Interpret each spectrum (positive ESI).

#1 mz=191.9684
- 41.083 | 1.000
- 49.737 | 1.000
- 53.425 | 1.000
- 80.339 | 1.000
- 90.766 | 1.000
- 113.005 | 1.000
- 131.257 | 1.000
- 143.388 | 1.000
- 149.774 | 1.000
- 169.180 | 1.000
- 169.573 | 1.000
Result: Reads as inorganic or metal-containing ion. This scan alone may not settle the call. tR 1311 s. Collision energy 20.

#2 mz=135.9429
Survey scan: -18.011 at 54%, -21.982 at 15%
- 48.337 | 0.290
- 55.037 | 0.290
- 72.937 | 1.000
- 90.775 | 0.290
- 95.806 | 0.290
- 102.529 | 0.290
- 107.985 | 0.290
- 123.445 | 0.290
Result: Reads as inorganic or metal-containing ion. This scan alone may not settle the call. tR 1308 s. Collision energy 20.

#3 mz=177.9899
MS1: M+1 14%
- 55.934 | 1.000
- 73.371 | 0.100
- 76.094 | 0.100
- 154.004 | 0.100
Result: Reads as inorganic or metal-containing ion. This scan alone may not settle the call. tR 1305 s. Collision energy 20.

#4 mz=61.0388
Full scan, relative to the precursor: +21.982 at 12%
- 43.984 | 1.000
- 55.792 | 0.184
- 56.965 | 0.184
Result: Composition CH5N2O+; not identified further. This scan alone may not settle the call. Much of the strong signal is not assigned to this ion. tR 1302 s. Collision energy 20.

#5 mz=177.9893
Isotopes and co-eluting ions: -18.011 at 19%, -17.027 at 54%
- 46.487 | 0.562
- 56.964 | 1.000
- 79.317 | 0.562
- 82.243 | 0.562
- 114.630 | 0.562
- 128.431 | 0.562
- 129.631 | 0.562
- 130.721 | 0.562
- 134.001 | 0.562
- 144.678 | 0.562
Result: Reads as inorganic or metal-containing ion. This scan alone may not settle the call. tR 1310 s. Collision energy 20.

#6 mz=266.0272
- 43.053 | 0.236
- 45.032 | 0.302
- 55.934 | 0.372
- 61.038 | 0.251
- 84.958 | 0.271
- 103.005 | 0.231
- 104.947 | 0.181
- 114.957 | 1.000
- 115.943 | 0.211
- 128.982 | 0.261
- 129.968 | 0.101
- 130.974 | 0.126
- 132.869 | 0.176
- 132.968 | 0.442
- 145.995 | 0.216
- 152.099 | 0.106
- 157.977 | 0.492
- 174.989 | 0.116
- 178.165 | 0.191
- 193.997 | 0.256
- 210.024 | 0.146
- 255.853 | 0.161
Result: Low-mass fragments fit 45.032 C2H5O+, 43.053 C3H7+. tR 1301 s. Collision energy 20.

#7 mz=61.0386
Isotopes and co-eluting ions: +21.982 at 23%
- 42.293 | 0.192
- 43.294 | 0.192
- 44.012 | 1.000 [CH2NO+ (loss of NH3)]
- 58.236 | 0.192
Result: [M+H]+ of CH4N2O, probably Urea, NC(N)=O. This scan alone may not settle the call. tR 1301 s. Collision energy 20.
Candidates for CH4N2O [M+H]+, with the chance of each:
  Urea, NC(N)=O 0.74
  none of these 0.26

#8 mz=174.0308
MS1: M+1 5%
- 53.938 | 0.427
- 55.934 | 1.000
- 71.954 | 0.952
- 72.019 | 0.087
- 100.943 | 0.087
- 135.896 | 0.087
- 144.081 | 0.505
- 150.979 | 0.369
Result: Reads as inorganic or metal-containing ion. tR 1309 s. Collision energy 20.

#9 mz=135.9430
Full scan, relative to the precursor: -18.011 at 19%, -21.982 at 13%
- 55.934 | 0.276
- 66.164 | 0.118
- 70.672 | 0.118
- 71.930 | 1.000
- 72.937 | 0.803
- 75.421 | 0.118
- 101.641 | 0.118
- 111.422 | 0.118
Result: Reads as inorganic or metal-containing ion. tR 1305 s. Collision energy 20.

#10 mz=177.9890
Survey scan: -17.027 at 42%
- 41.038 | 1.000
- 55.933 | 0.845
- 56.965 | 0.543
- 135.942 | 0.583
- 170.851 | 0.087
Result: Reads as inorganic or metal-containing ion. tR 1308 s. Collision energy 20.

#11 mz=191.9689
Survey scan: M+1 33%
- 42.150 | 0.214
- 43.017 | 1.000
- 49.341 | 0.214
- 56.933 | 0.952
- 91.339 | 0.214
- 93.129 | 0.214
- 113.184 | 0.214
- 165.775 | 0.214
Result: Reads as inorganic or metal-containing ion. This scan alone may not settle the call. tR 1309 s. Collision energy 20.

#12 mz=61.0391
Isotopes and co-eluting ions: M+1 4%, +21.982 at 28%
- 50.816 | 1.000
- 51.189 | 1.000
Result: Composition CH5N2O+; not identified further. This scan alone may not settle the call. Much of the strong signal is not assigned to this ion. tR 1304 s. Collision energy 20.

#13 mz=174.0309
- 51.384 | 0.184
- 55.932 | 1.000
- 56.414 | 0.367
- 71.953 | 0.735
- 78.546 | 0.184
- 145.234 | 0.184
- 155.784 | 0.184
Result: Reads as inorganic or metal-containing ion. The spectrum may be mixed. tR 1306 s. Collision energy 20.

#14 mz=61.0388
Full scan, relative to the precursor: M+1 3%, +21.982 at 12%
- 44.012 | 1.000 [CH2NO+ (loss of NH3)]
- 48.392 | 0.083
- 51.014 | 0.083
Result: [M+H]+ of CH4N2O, probably Urea, NC(N)=O. This scan alone may not settle the call. tR 1301 s. Collision energy 20.
Candidates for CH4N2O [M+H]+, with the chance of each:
  Urea, NC(N)=O 0.74
  none of these 0.26

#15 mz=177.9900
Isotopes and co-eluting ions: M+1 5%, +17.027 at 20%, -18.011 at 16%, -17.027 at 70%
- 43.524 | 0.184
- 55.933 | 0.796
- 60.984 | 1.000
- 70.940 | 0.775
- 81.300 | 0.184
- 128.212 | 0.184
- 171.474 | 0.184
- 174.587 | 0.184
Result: Reads as inorganic or metal-containing ion. This scan alone may not settle the call. tR 1302 s. Collision energy 20.

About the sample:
Organism or sample type: Homo sapiens
MS platform: Bruker TIMS tof MS
Study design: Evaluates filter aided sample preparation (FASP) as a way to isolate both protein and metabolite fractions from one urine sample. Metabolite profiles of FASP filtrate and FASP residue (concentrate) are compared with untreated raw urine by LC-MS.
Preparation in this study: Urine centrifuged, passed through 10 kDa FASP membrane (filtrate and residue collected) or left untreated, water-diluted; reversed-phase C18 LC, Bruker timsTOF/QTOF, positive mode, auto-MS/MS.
Material: urine
Extract: FASP filtrate
Sample: chromatography: Reversed phase; Bruker Intensity Solo 1.8 C18-2 (2.1 × 100 mm 1.8 μm 90 Å); factor: Metabolite peak Area
Study: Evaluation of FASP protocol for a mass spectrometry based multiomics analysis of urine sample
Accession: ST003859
